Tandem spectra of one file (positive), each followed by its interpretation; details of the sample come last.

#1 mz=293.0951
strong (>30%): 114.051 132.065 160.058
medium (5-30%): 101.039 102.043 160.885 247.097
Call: Small ions: 132.065 C5H10NO3+, 101.039 C8H5+. Formula: undetermined. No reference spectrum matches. RT = 1.0 min

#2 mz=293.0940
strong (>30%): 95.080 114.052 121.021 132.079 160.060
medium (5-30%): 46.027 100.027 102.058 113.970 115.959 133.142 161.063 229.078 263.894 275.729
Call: Ion formula C10H17N2O8+; adduct and structure open. This scan alone may not settle the call. RT = 1.0 min

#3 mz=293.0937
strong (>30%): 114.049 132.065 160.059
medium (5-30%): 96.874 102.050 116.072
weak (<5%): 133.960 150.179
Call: [M+H]+ of C10H16N2O8, probably EDTA, O=C(O)CN(CCN(CC(=O)O)CC(=O)O)CC(=O)O. This scan alone may not settle the call. (p = 0.83). RT = 1.0 min.
Chance of each structure for C10H16N2O8 [M+H]+: EDTA, O=C(O)CN(CCN(CC(=O)O)CC(=O)O)CC(=O)O, p=83%; something else, p=17%
Annotated peaks: 132.065 = C5H10NO3+; 160.059 = C6H10NO4+

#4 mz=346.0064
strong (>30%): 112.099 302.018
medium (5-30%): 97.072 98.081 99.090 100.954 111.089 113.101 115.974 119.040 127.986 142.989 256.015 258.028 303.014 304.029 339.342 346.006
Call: Precursor loses CO2 to 302.018. Small ions: 99.090 C5H11N2+. Formula: undetermined. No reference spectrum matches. RT = 2.4 min

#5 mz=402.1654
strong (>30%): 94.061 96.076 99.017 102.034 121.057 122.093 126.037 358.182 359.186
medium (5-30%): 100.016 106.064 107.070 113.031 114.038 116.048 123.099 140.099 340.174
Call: Small ions: 107.070 C4H11O3+, 102.034 C7H4N+. Formula: undetermined. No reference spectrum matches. RT = 2.8 min

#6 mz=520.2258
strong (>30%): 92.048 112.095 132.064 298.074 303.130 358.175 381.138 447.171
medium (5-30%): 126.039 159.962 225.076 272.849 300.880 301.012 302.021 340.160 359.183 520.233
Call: Precursor loses C6H10O5 to 358.175. Small ions: 132.064 C5H10NO3+. Formula: undetermined. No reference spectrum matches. RT = 3.3 min

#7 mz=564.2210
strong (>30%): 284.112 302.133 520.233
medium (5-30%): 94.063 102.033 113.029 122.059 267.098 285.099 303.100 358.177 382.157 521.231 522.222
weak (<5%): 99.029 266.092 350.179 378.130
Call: Precursor loses CO2 to 520.233. Small ions: 102.033 C7H4N+. Formula: undetermined. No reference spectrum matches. RT = 3.4 min

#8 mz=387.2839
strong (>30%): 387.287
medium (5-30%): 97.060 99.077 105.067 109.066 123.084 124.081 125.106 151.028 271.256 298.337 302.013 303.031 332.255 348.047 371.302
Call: Tentative composition C25H39O3+. This scan alone may not settle the call. RT = 3.5 min

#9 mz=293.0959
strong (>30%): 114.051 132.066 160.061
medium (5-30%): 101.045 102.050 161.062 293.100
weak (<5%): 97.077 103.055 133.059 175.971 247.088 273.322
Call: Tentatively EDTA, O=C(O)CN(CCN(CC(=O)O)CC(=O)O)CC(=O)O (C10H16N2O8, [M+H]+). Class: Carboxylic acids and derivatives. This scan alone may not settle the call. (p = 0.69). RT = 3.9 min.
Chance of each structure for C10H16N2O8 [M+H]+: EDTA, O=C(O)CN(CCN(CC(=O)O)CC(=O)O)CC(=O)O, p=69%; O=CC(O)N(CCN(CC(=O)O)CC(=O)O)CC(=O)O, p=5%; something else, p=26%
Annotated peaks: 132.066 = C5H10NO3+; 160.061 = C9H8N2O+•

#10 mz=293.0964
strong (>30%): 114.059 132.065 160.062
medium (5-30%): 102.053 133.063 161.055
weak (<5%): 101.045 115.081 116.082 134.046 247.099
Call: [M+H]+ of C10H16N2O8, probably EDTA, O=C(O)CN(CCN(CC(=O)O)CC(=O)O)CC(=O)O. Class: Carboxylic acids and derivatives. (p = 0.90). RT = 3.9 min.
Chance of each structure for C10H16N2O8 [M+H]+: EDTA, O=C(O)CN(CCN(CC(=O)O)CC(=O)O)CC(=O)O, p=90%; something else, p=10%
Annotated peaks: 102.053 = C4H8NO2+; 132.065 = C5H10NO3+; 133.063 = C9H9O+; 160.062 = C9H8N2O+•; 161.055 = C5H9N2O4+

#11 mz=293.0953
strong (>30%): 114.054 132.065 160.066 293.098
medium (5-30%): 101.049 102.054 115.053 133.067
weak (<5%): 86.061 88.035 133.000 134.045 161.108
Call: [M+H]+ of C10H16N2O8, probably EDTA, O=C(O)CN(CCN(CC(=O)O)CC(=O)O)CC(=O)O. Class: Carboxylic acids and derivatives. (p = 0.88). RT = 4.2 min.
Chance of each structure for C10H16N2O8 [M+H]+: EDTA, O=C(O)CN(CCN(CC(=O)O)CC(=O)O)CC(=O)O, p=88%; something else, p=12%
Annotated peaks: 102.054 = C4H8NO2+; 114.054 = C5H8NO2+; 115.053 = C9H7+; 132.065 = C5H10NO3+; 293.098 = C10H17N2O8+ precursor

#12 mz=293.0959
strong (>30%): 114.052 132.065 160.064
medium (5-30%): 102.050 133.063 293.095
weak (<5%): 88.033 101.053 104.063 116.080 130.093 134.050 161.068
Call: Ion formula C10H17N2O8+; adduct and structure open. This scan alone may not settle the call. RT = 4.5 min

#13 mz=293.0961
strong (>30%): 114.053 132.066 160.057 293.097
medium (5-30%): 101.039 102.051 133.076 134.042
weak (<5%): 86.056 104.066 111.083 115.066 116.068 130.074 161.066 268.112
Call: Ion formula C10H17N2O8+; adduct and structure open. This scan alone may not settle the call. RT = 4.5 min

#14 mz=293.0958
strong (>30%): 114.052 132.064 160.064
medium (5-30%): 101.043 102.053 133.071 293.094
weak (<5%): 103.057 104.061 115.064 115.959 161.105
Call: Ion formula C10H17N2O8+; adduct and structure open. This scan alone may not settle the call. RT = 4.6 min

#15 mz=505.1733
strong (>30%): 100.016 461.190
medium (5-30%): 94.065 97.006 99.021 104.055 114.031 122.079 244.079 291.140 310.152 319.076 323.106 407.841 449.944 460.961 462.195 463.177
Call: Small ions: 122.079 C4H12NO3+, 94.065 C6H8N+. Formula: undetermined. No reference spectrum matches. RT = 4.7 min

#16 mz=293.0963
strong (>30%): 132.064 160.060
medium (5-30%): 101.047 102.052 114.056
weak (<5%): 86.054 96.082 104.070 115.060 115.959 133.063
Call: Tentative composition C10H17N2O8+. This scan alone may not settle the call. RT = 4.8 min

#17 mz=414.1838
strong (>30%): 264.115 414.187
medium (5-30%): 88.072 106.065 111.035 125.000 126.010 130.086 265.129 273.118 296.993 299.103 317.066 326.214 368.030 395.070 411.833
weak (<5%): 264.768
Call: Small ions: 106.065 C7H8N+. Ranked ion formulas (unconfirmed): C16H33NO9P+ (61% of fragment height). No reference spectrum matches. RT = 4.8 min

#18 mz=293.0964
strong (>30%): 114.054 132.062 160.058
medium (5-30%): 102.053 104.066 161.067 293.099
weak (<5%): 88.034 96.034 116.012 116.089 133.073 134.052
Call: Ion formula C10H17N2O8+; adduct and structure open. This scan alone may not settle the call. RT = 4.8 min

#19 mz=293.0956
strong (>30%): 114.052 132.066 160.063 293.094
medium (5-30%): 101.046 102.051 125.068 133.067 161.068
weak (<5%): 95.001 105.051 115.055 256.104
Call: [M+H]+ of C10H16N2O8, probably EDTA, O=C(O)CN(CCN(CC(=O)O)CC(=O)O)CC(=O)O. Class: Carboxylic acids and derivatives. This scan alone may not settle the call. (p = 0.71). RT = 4.8 min.
Chance of each structure for C10H16N2O8 [M+H]+: EDTA, O=C(O)CN(CCN(CC(=O)O)CC(=O)O)CC(=O)O, p=71%; O=CC(O)N(CCN(CC(=O)O)CC(=O)O)CC(=O)O, p=5%; something else, p=24%
Annotated peaks: 132.066 = C5H10NO3+; 160.063 = C9H8N2O+•; 293.094 = C10H17N2O8+ precursor

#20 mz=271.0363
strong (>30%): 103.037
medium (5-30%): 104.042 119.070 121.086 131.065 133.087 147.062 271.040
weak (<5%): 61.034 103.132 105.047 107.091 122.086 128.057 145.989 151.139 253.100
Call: Small ions: 103.037 C4H7O3+. Ranked ion formulas (unconfirmed): C10H11N2O5S+ (39% of fragment height). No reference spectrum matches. RT = 5.0 min

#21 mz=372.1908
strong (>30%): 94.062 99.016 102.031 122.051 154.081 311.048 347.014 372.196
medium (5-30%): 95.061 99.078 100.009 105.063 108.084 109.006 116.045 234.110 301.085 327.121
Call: Small ions: 95.061 C5H7N2+. Formula: undetermined. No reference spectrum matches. RT = 5.1 min

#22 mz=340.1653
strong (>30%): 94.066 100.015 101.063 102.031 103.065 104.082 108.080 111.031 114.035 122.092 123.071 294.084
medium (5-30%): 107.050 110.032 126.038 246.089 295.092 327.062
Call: Small ions: 108.080 C7H10N+, 104.082 C3H10N3O+, 94.066 C6H8N+. Formula: undetermined. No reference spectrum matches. RT = 5.2 min

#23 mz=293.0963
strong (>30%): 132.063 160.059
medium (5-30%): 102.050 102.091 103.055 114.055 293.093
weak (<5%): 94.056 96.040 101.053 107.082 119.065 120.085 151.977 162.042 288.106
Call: Ion formula C10H17N2O8+; adduct and structure open. This scan alone may not settle the call. RT = 5.4 min

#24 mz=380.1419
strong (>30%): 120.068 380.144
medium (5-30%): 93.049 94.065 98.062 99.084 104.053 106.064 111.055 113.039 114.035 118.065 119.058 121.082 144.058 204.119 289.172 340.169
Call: Small ions: 118.065 C8H8N+, 111.055 C5H7N2O+, 94.065 C6H8N+. Formula: undetermined. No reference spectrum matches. RT = 5.5 min

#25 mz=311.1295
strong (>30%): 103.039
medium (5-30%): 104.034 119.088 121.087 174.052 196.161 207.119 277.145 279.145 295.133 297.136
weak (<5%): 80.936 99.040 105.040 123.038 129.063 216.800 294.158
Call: Small ions: 104.034 C3H6NO3+, 103.039 C4H7O3+. Formula: undetermined. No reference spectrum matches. RT = 5.5 min

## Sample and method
Organism: Homo sapiens
Mass spectrometer: micrOTOF-Q II
Study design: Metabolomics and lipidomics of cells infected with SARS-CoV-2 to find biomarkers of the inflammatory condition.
Run details: method: HPLC-MS, micrOTOF-Q II
Dataset: Study on the metabolomics and lipidomics approach of cells infected by SARS-CoV-2 virus (Brazil)
